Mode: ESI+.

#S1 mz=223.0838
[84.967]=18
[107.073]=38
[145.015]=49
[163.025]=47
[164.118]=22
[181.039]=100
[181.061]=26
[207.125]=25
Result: Likely metal adduct ion. A better scan would help confirm this. RT = 393 s

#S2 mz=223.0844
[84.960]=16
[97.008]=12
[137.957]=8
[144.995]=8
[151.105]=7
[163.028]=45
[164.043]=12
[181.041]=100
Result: Likely metal adduct ion. RT = 395 s

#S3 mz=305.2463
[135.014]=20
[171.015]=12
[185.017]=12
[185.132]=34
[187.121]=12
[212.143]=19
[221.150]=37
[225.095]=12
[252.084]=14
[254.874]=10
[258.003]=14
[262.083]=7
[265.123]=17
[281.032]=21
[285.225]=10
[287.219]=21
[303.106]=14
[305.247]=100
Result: Best ion formula, uncertain: C18H34NaO2+. This ion alone may not settle the call. Much of the strong signal is not assigned to this ion. RT = 397 s

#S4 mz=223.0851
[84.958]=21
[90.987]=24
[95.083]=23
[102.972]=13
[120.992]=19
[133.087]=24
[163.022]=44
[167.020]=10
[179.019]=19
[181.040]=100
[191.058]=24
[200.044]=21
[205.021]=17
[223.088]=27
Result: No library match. No confident formula. Neutral losses: CH4O to 191.058, C3H6 to 181.040. RT = 408 s

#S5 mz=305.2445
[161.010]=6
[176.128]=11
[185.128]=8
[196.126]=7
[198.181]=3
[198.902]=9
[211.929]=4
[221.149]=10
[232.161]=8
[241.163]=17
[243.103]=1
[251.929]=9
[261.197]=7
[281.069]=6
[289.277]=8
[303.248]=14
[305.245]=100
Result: Best ion formula, uncertain: C18H34NaO2+. This ion alone may not settle the call. RT = 415 s

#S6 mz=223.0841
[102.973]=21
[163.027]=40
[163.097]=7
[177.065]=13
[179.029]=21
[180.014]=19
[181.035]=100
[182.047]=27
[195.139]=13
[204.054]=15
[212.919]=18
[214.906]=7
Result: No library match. Tentative formulas, best first: C9H11N4O3+ (40% of fragment height). RT = 417 s

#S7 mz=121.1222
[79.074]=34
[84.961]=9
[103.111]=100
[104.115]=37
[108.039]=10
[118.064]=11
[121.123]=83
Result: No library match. No confident formula. Neutral losses: H2O to 103.111. Small ions: 103.111 C6H15O+. RT = 422 s

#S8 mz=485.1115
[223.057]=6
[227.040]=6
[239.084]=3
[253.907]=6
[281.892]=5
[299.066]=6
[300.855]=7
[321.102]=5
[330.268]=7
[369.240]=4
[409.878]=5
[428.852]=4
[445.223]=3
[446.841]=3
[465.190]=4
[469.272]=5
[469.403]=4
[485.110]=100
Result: Best ion formula, uncertain: C23H21F3N2NaO3S+. This ion alone may not settle the call. RT = 422 s

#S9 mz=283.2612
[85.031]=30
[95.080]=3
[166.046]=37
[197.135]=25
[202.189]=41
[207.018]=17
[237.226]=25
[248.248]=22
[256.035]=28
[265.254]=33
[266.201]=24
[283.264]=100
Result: Composition C18H35O2+; not identified further. A better scan would help confirm this. Much of the strong signal is not assigned to this ion. RT = 434 s

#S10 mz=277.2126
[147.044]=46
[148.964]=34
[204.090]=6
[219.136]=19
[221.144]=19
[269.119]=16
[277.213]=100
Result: Best ion formula, uncertain: C16H30NaO2+. This ion alone may not settle the call. RT = 443 s

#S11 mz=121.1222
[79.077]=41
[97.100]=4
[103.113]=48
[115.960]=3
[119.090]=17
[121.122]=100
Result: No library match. No confident formula. Small ions: 103.113 C6H15O+. RT = 457 s

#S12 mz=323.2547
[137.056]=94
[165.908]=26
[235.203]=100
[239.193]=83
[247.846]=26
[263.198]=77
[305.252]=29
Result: Best ion formula, uncertain: C18H36NaO3+. This ion alone may not settle the call. RT = 459 s.
Peak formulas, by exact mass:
- 137.056 C6H10NaO2+
- 235.203 C14H28NaO+ (loss of C4H8O2)
- 263.198 C15H28NaO2+ (loss of C3H8O)

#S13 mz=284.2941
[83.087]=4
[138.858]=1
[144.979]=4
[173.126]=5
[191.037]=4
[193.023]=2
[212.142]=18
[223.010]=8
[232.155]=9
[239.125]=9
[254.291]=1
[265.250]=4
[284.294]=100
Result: Best ion formula, uncertain: C18H38NO+. A better scan would help confirm this. RT = 465 s

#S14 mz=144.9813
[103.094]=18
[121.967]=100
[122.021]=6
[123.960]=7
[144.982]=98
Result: Best ion formula, uncertain: C2H7ClO3P+. Much of the strong signal is not assigned to this ion. RT = 480 s

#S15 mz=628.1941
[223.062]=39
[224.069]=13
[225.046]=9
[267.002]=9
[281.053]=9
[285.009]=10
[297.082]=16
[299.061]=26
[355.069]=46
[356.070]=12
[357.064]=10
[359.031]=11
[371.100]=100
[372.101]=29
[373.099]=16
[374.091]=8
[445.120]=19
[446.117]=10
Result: Likely siloxane background ion. RT = 488 s

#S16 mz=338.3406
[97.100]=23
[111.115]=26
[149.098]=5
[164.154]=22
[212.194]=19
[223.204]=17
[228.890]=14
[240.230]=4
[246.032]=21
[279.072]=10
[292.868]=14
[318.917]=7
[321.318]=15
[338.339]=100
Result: C22H44NO+; most likely C22H43NO as [M+H]+. No structure assigned. A better scan would help confirm this. RT = 492 s.
Peak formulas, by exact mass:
- 97.100 C7H13+
- 111.115 C8H15+
- 223.204 C15H27O+
- 240.230 C15H30NO+ (loss of C7H14)
- 321.318 C22H41O+ (loss of NH3)
- 338.339 C22H44NO+ (precursor)

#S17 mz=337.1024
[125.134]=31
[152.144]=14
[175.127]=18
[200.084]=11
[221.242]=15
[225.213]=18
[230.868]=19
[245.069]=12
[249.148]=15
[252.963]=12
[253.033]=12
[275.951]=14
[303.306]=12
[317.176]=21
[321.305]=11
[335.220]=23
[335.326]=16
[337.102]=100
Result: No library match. No confident formula. Small ions: 125.134 C9H17+. RT = 493 s

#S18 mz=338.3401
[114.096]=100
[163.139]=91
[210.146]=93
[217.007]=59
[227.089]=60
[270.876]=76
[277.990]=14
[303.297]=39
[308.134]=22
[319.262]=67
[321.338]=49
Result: Best ion formula, uncertain: C22H44NO+. A better scan would help confirm this. RT = 497 s

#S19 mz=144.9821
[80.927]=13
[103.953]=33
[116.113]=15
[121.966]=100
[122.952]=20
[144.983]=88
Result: Best ion formula, uncertain: C5H2N2NaS+. A better scan would help confirm this. Much of the strong signal is not assigned to this ion. RT = 500 s

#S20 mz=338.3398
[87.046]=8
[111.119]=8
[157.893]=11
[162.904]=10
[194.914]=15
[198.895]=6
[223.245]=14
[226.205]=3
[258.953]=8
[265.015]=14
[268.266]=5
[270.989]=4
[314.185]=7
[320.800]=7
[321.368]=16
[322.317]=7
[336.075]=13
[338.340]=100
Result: Best ion formula, uncertain: C22H44NO+. A better scan would help confirm this. RT = 500 s

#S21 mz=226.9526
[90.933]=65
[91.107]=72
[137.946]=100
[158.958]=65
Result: Reads as salt cluster ion (C3H3O6Na4+). A better scan would help confirm this. RT = 500 s

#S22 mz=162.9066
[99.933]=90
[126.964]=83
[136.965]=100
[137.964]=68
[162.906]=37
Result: Likely inorganic or metal-containing ion. A better scan would help confirm this. RT = 502 s

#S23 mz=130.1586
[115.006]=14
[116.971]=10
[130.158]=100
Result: Best ion formula, uncertain: C8H20N+. A better scan would help confirm this. RT = 502 s

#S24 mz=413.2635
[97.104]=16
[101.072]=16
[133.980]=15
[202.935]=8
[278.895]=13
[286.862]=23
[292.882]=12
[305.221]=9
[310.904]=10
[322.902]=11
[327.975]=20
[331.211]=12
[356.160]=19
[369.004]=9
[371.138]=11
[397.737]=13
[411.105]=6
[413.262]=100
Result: Best ion formula, uncertain: C24H38NaO4+. A better scan would help confirm this. Much of the strong signal is not assigned to this ion. RT = 503 s

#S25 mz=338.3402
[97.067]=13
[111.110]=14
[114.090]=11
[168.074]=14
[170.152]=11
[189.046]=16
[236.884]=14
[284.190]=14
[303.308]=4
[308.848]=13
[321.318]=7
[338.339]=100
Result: Composition C22H44NO+; not identified further. A better scan would help confirm this. RT = 510 s

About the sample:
MS platform: maXis
Study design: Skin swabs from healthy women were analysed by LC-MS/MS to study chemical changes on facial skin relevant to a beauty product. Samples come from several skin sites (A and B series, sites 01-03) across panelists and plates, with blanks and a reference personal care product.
Sample metadata: run type: blank; method: C18 reverse phase, ESI positive, maXis
Data set: Shiseido skin samples
Repository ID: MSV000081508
